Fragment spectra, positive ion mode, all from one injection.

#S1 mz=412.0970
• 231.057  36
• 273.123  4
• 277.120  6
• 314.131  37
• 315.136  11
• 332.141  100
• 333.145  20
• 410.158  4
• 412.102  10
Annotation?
[M+H]+ of C17H18FN3O6S, probably sulfociprofloxacin, O=C(O)c1cn(C2CC2)c2cc(N3CCN(S(=O)(=O)O)CC3)c(F)cc2c1=O. Class: Quinolines and derivatives. Eluted at 3.1 min.
Chance of each structure for C17H18FN3O6S [M+H]+: sulfociprofloxacin, O=C(O)c1cn(C2CC2)c2cc(N3CCN(S(=O)(=O)O)CC3)c(F)cc2c1=O 0.75; other 0.25
Peaks: 332.141 = C17H19FN3O3+ (loss of SO3); 314.131 = C17H17FN3O2+ (loss of H2O4S)

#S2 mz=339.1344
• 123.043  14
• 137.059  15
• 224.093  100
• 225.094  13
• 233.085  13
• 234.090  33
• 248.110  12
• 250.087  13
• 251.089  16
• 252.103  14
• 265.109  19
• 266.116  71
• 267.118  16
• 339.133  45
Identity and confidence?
Tentatively COc1cc(C2NC(C(=O)O)Cc3c2[nH]c2ccccc32)ccc1O or a related isomer (C19H18N2O4, [M+H]+). Class: Harmala alkaloids. Eluted at 3.1 min.
Chance of each structure for C19H18N2O4 [M+H]+: COc1cc(C2NC(C(=O)O)Cc3c2[nH]c2ccccc32)ccc1O 0.27; COc1ccc(C2NC(C(=O)O)Cc3c2[nH]c2ccccc32)cc1O 0.15; other 0.58
Peaks: 339.133 = precursor; 266.116 = C17H16NO2+ (loss of C2H3NO2); 265.109 = C17H15NO2+•; 252.103 = C16H14NO2+ (loss of C3H5NO2); 250.087 = C16H12NO2+ (loss of C3H7NO2); 234.090 = C16H12NO+ (loss of C3H7NO3); 233.085 = C16H11NO+•; 224.093 = C11H14NO4+ (loss of C8H5N); 137.059 = C8H9O2+; 123.043 = C7H7O2+

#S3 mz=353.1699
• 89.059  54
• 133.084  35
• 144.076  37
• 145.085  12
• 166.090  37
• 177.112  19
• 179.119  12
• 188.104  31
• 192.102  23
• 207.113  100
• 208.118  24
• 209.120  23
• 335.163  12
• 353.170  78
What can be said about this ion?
Mass differences fit C6H10O4 to 207.113. Low-mass fragments fit 89.059 C4H9O2+. Often a marker: 89.059 (polyethylene glycol unit); isomers are possible. No formula scored well. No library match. Eluted at 3.2 min.

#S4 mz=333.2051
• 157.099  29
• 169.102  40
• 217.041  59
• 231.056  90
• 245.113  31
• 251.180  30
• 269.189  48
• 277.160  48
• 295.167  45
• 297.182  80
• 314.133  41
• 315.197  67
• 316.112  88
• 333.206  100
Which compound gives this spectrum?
Ion C20H29O4+, likely [M+H]+ of C20H28O4; structure open. Eluted at 3.3 min.

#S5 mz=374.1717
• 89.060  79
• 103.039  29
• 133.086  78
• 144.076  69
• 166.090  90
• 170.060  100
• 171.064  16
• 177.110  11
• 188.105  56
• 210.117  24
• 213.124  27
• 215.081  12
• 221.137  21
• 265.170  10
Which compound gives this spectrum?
Low-mass fragments fit 133.086 C6H13O3+, 103.039 C4H7O3+, 89.060 C4H9O2+. Often a marker: 133.086 (polyethylene glycol unit), 89.060 (polyethylene glycol unit); isomers are possible. No formula scored well. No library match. Eluted at 3.3 min.

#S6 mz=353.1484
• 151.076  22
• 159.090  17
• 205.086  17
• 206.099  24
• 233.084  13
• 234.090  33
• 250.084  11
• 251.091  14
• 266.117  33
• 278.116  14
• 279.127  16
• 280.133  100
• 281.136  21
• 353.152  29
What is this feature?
[M+H]+ of C20H20N2O4, probably CCOc1cc(C2NC(C(=O)O)Cc3c2[nH]c2ccccc32)ccc1O. Class: Harmala alkaloids. Eluted at 3.3 min.
Chance of each structure for C20H20N2O4 [M+H]+: CCOc1cc(C2NC(C(=O)O)Cc3c2[nH]c2ccccc32)ccc1O 0.70; CCOc1ccc(C2NC(C(=O)O)Cc3c2[nH]c2ccccc32)cc1O 0.06; other 0.24
Peaks: 353.152 = precursor; 280.133 = C18H18NO2+ (loss of C2H3NO2); 278.116 = C18H16NO2+ (loss of C2H5NO2); 266.117 = C17H16NO2+ (loss of C3H5NO2); 250.084 = C16H12NO2+ (loss of C4H9NO2); 234.090 = C16H12NO+ (loss of C4H9NO3); 233.084 = C16H11NO+•; 205.086 = C12H13O3+ (loss of C8H8N2O); 151.076 = C9H11O2+

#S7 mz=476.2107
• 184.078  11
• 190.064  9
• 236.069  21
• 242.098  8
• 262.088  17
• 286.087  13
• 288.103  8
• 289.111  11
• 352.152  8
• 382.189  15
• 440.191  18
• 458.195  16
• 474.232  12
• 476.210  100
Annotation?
Mass differences fit 2 H2O to 440.191. No formula scored well. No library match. Eluted at 3.4 min.

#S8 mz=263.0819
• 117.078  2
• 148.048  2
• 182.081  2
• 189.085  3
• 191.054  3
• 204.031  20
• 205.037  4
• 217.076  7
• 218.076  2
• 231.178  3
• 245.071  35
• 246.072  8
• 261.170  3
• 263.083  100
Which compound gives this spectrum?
Ion C13H12FN2O3+, likely [M+H]+ of C13H11FN2O3; structure open. Eluted at 3.4 min.
Chance of each structure for C13H11FN2O3 [M+H]+: Nc1cc2c(cc1F)c(=O)c(C(=O)O)cn2C1CC1 0.38; Nc1c(F)ccc2c1c(=O)c(C(=O)O)cn2C1CC1 0.14; other 0.48
Peaks: 263.083 = precursor; 245.071 = C13H10FN2O2+ (loss of H2O); 217.076 = C12H10FN2O+ (loss of CH2O2); 204.031 = C10H5FN2O2+•

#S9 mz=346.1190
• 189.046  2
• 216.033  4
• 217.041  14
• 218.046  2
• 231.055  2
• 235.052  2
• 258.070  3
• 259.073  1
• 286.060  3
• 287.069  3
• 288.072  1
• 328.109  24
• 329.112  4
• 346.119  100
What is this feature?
[M+H]+ of C17H16FN3O4; best candidate, uncertain: 3-oxociprofloxacin, O=C1CN(c2cc3c(cc2F)c(=O)c(C(=O)O)cn3C2CC2)CCN1. Class: Quinolines and derivatives. Eluted at 3.4 min.
Chance of each structure for C17H16FN3O4 [M+H]+: 3-oxociprofloxacin, O=C1CN(c2cc3c(cc2F)c(=O)c(C(=O)O)cn3C2CC2)CCN1 0.69; other 0.31
Peaks: 346.119 = precursor; 328.109 = C17H15FN3O3+ (loss of H2O); 286.060 = C14H9FN3O3+ (loss of C3H8O); 258.070 = C15H11FO3+•; 235.052 = C11H8FN2O3+ (loss of C6H9NO); 217.041 = C11H6FN2O2+ (loss of C6H11NO2); 216.033 = C11H5FN2O2+•; 189.046 = C10H6FN2O+ (loss of C7H11NO3)

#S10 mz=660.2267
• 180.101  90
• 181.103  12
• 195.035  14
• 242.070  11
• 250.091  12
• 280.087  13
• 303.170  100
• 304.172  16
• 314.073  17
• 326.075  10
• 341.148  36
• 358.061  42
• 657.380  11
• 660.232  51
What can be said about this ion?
No formula scored well. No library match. Eluted at 3.5 min.

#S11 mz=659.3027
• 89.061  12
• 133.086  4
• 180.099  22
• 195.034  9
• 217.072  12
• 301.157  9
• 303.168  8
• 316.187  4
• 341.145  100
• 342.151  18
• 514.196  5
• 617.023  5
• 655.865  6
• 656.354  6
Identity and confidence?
Ion C34H44N4NaO8+, likely [2M+Na]+ of C17H22N2O4; structure open. This ion alone may not settle the call. Eluted at 3.6 min.
Peaks: 180.099 = C8H15NNaO2+

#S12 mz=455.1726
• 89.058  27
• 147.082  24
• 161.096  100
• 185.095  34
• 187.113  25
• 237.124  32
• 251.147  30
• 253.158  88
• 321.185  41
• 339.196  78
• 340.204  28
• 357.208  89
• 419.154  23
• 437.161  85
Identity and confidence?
Best ion formula, uncertain: C22H31O8S+. Eluted at 3.8 min.
Chance of each structure for C22H30O8S [M+H]+: CC1CC2C(C(O)CC3(C)C2CCC3(O)C(=O)COS(=O)(=O)O)C2(C)C=CC(=O)C=C12 (in silico) 0.07; CC1CC2C(C(O)CC3(C)C2CCC3(OS(=O)(=O)O)C(=O)CO)C2(C)C=CC(=O)C=C12 (in silico) 0.03; other 0.90
Peaks: 437.161 = C22H29O7S+ (loss of H2O); 419.154 = C22H27O6S+ (loss of 2 H2O); 339.196 = C19H31O3S+ (loss of C3O5); 253.158 = C18H21O+; 187.113 = C13H15O+; 185.095 = C13H13O+; 161.096 = C11H13O+; 89.058 = C4H9O2+

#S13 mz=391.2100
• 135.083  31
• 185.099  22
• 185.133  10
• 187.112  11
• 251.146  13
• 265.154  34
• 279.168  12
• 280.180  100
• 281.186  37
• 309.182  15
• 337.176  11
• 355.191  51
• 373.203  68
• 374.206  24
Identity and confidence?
Mass differences fit 3 H2O to 337.176. No formula scored well. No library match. Eluted at 4.0 min.

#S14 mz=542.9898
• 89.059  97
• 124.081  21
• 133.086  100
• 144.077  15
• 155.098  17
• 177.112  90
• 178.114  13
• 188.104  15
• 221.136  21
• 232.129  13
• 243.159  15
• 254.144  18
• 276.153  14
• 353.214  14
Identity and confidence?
Low-mass fragments fit 89.059 C4H9O2+. Often a marker: 89.059 (polyethylene glycol unit); isomers are possible. No formula scored well. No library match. Eluted at 4.0 min.

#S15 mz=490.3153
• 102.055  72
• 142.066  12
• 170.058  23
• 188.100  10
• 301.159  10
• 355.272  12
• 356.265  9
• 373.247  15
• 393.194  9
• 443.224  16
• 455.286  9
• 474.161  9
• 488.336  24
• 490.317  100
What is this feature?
Low-mass fragments fit 102.055 C4H8NO2+. No formula scored well. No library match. Eluted at 4.2 min.

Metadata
Species: Homo sapiens
Mass spectrometer: maXis
Study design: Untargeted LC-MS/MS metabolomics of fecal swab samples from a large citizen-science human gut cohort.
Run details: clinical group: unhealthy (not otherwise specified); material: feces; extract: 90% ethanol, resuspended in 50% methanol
Project: AmericanGut3K dataset
